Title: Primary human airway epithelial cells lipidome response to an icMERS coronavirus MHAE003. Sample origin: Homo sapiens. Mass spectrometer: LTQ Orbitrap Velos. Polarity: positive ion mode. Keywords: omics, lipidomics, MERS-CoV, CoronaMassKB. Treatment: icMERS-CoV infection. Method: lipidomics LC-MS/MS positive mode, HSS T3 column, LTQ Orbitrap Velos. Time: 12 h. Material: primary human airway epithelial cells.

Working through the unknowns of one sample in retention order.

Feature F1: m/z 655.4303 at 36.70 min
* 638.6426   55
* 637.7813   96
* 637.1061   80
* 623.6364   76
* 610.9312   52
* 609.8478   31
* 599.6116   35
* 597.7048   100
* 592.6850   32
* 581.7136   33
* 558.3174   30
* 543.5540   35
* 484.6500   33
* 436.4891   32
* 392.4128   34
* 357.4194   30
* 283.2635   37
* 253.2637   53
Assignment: Best ion formula, uncertain: C38H59N2O7+. This ion alone may not settle the call. Much of the strong signal is not assigned to this ion.

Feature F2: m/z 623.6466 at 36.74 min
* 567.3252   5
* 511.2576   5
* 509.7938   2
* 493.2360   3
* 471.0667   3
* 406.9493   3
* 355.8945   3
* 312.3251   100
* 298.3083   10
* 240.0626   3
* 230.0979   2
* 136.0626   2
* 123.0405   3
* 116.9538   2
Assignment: The ion at 312.3251 would be the monomer if this is a proton-bound dimer. Formula candidates: C40H83N2O2+, score 0.11.

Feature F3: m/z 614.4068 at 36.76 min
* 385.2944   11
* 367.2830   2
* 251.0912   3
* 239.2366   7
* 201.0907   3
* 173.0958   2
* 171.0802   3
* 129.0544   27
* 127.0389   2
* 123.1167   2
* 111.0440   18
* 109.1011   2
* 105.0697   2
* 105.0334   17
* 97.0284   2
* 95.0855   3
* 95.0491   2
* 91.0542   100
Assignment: C36H56NO7+; most likely C36H52O7 as [M+NH4]+. No structure assigned. Estimated probability 0.86.
Possible structures for C36H52O7 [M+NH4]+ (probability): 18% CCCCCCCCCCCCCCCC(=O)OCC(O)C1OC(c2ccccc2)OC2COC(c3ccccc3)OC21; 10% CC(C)CCCCCCCCCCCCC(=O)OCC(O)C1OC(c2ccccc2)OC2COC(c3ccccc3)OC21; 72% none of these
Annotated peaks: 91.0542: C7H7+; 105.0334: C7H5O+; 111.0440: C6H7O2+; 129.0544: C6H9O3+; 239.2366: C16H31O+; 385.2944: C22H41O5+

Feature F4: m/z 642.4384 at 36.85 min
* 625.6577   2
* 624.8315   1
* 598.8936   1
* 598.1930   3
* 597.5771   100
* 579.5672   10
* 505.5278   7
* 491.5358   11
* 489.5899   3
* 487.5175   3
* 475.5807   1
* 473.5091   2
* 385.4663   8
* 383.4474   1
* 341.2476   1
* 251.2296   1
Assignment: Ion formula C38H60NO7+; adduct and structure open. This scan alone may not settle the call. Much of the strong signal is not assigned to this ion.

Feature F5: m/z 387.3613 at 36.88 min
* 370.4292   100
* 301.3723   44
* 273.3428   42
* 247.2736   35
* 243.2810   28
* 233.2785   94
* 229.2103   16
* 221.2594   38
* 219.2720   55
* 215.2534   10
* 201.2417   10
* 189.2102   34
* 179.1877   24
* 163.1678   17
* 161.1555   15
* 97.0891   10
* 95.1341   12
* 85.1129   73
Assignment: Ion formula C27H47O+; adduct and structure open. This scan alone may not settle the call. Much of the strong signal is not assigned to this ion.

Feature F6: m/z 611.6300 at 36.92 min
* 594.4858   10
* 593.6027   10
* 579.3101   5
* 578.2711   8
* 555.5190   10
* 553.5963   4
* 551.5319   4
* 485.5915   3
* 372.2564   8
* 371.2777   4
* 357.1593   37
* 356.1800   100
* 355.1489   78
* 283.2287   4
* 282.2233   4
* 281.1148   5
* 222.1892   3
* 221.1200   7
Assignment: Reads as siloxane background ion. This scan alone may not settle the call. Estimated probability 0.93.

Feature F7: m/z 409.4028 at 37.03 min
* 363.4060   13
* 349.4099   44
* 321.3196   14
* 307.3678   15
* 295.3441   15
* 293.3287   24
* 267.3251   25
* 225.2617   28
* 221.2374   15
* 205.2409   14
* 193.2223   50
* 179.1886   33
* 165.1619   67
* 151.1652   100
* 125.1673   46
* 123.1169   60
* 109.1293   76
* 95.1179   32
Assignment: Ion formula C27H53O2+; adduct and structure open. This scan alone may not settle the call. Much of the strong signal is not assigned to this ion.

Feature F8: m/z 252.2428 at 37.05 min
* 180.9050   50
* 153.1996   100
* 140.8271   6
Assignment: Ion formula C15H30N3+; adduct and structure open. This scan alone may not settle the call. Much of the strong signal is not assigned to this ion.

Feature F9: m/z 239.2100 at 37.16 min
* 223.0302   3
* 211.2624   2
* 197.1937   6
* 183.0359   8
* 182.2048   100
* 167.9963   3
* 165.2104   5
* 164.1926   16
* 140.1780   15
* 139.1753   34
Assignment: Ion formula C14H27N2O+; adduct and structure open. This scan alone may not settle the call. Much of the strong signal is not assigned to this ion.

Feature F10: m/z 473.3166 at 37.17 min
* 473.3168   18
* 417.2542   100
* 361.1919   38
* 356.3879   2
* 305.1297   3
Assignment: C29H46O3P+; most likely C29H45O3P as [M+H]+. No structure assigned. Class: Benzene and substituted derivatives. Estimated probability 0.70.
Possible structures for C29H45O3P [M+H]+ (probability): 30% CC(C)(C)c1ccc(OP(C)(=O)Oc2ccc(C(C)(C)C)cc2C(C)(C)C)c(C(C)(C)C)c1; 11% bis(2,4-ditert-butylphenyl) methyl phosphite, COP(Oc1ccc(C(C)(C)C)cc1C(C)(C)C)Oc1ccc(C(C)(C)C)cc1C(C)(C)C; 4% Cc1cc(C(C)(C)C)c(OP(O)Oc2ccc(C(C)(C)C)cc2C(C)(C)C)c(C(C)(C)C)c1; 3% Cc1cc(C(C)(C)C)cc(C(C)(C)C)c1OP(O)Oc1ccc(C(C)(C)C)cc1C(C)(C)C; 52% none of these
Annotated peaks: 361.1919: C21H30O3P+; 417.2542: C25H38O3P+ (loss of C4H8); 473.3168: precursor

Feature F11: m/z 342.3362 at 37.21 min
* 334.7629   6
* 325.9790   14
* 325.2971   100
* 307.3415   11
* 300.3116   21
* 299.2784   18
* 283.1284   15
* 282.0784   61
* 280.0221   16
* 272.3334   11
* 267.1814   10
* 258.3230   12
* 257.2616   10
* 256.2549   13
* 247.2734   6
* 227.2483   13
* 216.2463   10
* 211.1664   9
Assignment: Best ion formula, uncertain: C21H44NO2+. Much of the strong signal is not assigned to this ion.

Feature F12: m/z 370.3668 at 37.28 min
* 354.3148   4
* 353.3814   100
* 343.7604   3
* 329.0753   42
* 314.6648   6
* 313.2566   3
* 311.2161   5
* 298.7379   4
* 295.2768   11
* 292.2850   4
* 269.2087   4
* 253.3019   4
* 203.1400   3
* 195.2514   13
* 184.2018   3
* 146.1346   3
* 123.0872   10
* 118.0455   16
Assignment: Ion formula C23H48NO2+; adduct and structure open. This scan alone may not settle the call. Much of the strong signal is not assigned to this ion.

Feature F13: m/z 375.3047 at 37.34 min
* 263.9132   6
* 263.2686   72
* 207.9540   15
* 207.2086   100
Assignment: Best ion formula, uncertain: C28H39+. This scan alone may not settle the call. Much of the strong signal is not assigned to this ion.

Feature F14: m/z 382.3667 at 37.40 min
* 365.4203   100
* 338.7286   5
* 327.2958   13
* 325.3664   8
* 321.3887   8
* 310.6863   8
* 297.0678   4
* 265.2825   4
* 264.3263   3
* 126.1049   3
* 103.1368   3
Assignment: Best ion formula, uncertain: C24H48NO2+. Much of the strong signal is not assigned to this ion.

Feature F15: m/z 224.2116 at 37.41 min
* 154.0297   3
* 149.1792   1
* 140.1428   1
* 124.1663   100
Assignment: Ion formula C13H26N3+; adduct and structure open. This scan alone may not settle the call. Much of the strong signal is not assigned to this ion.

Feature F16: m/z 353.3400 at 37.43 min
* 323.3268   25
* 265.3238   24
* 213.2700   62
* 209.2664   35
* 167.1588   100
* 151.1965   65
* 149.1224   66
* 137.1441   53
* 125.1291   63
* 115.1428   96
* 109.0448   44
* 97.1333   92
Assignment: Ion formula C23H45O2+; adduct and structure open. This scan alone may not settle the call. Much of the strong signal is not assigned to this ion.

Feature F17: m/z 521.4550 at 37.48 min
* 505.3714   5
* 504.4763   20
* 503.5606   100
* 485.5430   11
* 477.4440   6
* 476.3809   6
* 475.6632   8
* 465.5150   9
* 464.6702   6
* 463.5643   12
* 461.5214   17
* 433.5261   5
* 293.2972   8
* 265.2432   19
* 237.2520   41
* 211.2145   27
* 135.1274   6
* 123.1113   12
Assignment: Ion formula C33H61O4+; adduct and structure open. This scan alone may not settle the call. Much of the strong signal is not assigned to this ion.

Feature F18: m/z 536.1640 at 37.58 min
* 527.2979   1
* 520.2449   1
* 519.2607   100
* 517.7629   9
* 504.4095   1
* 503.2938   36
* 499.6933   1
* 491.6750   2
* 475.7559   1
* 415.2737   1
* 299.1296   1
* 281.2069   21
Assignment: Reads as siloxane background ion. This scan alone may not settle the call. Estimated probability 0.93.

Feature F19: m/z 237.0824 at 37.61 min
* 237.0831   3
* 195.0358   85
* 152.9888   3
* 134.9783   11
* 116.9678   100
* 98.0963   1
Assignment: Likely calcium adduct ion: CaC8H21O3S+. Estimated probability 0.93.

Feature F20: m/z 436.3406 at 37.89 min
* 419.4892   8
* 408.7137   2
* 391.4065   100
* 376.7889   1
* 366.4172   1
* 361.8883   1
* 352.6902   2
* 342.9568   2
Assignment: Best ion formula, uncertain: C26H46NO4+. Much of the strong signal is not assigned to this ion.

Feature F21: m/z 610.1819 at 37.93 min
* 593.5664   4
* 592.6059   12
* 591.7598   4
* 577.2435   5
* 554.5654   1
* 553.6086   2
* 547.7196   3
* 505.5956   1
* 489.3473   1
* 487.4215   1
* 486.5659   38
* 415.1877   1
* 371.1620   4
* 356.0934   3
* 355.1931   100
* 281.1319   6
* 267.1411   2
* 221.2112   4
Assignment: Reads as siloxane background ion. This scan alone may not settle the call. Estimated probability 0.93.

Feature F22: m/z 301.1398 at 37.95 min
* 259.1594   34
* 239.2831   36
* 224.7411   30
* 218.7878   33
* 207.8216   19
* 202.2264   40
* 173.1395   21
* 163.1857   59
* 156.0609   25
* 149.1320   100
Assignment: Best ion formula, uncertain: C16H22NaO4+.

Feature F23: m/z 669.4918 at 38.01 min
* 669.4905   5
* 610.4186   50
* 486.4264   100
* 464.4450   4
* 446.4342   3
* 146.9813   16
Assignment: A weak lead: SM 30:1;O2, C35H71N2O6P, [M+Na]+. Estimated probability 0.54.
Annotated peaks: 146.9813: C2H5NaO4P+; 610.4186: C32H62NNaO6P+ (loss of C3H9N); 669.4905: precursor

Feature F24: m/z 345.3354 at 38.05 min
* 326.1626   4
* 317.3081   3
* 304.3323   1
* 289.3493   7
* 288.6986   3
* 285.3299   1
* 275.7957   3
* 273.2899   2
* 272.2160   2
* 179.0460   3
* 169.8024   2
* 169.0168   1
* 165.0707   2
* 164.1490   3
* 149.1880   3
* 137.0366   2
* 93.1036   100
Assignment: Best ion formula, uncertain: C21H45O3+. Much of the strong signal is not assigned to this ion.

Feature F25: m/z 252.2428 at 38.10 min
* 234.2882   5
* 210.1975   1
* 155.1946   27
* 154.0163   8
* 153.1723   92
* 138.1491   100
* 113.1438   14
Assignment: Ion formula C15H30N3+; adduct and structure open. This scan alone may not settle the call. Much of the strong signal is not assigned to this ion.
